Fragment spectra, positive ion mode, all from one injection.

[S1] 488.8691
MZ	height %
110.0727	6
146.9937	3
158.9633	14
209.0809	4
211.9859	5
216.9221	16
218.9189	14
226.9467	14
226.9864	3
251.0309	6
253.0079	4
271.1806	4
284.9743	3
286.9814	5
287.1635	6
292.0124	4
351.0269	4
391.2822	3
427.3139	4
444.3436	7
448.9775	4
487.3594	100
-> Likely inorganic or metal-containing ion. It comes off at 20.2 min.

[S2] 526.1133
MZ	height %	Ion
95.0669	8
112.0519	9
152.0559	100
153.0571	14
176.0531	25
186.0221	13
194.0642	70
218.0677	10
224.0774	8
225.1151	9
260.0807	21
278.0850	34
296.0964	7
314.1102	91
366.1477	10	C13H24N3O9+
431.9908	8
438.7063	8
439.4615	8
487.7123	8
495.4440	7
502.2089	7
509.9613	8
-> Likely formula C16H24N5O13P ([M+H]+, ion C16H25N5O13P+). Likely class: Purine nucleotides. It comes off at 16.0 min.

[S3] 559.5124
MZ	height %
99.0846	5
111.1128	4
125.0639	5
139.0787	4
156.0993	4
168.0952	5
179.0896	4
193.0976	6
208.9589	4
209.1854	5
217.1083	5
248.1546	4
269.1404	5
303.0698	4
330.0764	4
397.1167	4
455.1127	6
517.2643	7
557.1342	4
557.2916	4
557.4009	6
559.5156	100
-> Tentative composition C34H68N2NaO2+. This ion alone may not settle the call. It comes off at 12.6 min.

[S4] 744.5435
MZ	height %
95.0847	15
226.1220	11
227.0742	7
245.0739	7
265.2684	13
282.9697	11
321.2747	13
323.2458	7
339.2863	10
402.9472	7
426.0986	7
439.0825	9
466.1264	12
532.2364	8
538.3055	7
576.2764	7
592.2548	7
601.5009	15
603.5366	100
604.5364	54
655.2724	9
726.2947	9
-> Tentative formulas, best first: C41H80NO6P2+ (score 0.08, explains 63%). It comes off at 14.4 min.

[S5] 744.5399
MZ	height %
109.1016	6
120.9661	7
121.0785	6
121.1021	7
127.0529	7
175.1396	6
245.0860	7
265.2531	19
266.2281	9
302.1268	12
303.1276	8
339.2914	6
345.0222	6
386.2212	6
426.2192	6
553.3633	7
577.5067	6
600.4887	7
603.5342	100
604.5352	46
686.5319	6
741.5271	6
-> Low-mass fragments fit 121.1021 C9H13+. It comes off at 19.6 min.

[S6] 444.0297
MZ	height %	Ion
120.9628	10
149.0572	6
150.0756	12
152.0566	100
153.0395	16
153.0676	11
167.0535	7
170.0977	7
177.0000	8
185.0965	16
202.9683	7
206.9501	8
215.0717	8
223.1439	7
254.1381	7
261.0277	7
269.0129	7
309.1176	7
347.0424	8	C10H12N4O8P+ (H4NO3P lost)
354.1784	8
398.9984	7
407.1575	7
-> Tentative composition C10H16N5O11P2+. It comes off at 16.7 min.
Chance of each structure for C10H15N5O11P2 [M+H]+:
- Guanosine diphosphate, Nc1nc(=O)c2ncn(C3OC(COP(=O)(O)OP(=O)(O)O)C(O)C3O)c2[nH]1, p=35%
- not listed, p=65%

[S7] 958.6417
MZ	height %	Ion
145.0442	6
189.0973	4
203.1241	6
221.0004	4	C10H6O4P+
299.2582	13	C18H35O3+
300.2558	7	C17H34NO3+
308.0100	5
369.3316	5
370.3474	4	C26H44N+
371.3404	11
381.2930	6
449.2575	5
549.4881	5	C35H65O4+
554.0043	5
594.5411	9
595.5651	6	C38H75O4+
596.5565	4
645.3366	13	C32H54O11P+
662.3275	4	C31H53NO12P+
715.4257	6
955.8366	5
958.6533	100
-> Tentative composition C51H93NO13P+. It comes off at 19.9 min.

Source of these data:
Organism listed for the study: Colostethus panamansis
Instrument: maXis
Setting: ventral skin
Extract: ethyl acetate
Medium: R2A broth
Dataset: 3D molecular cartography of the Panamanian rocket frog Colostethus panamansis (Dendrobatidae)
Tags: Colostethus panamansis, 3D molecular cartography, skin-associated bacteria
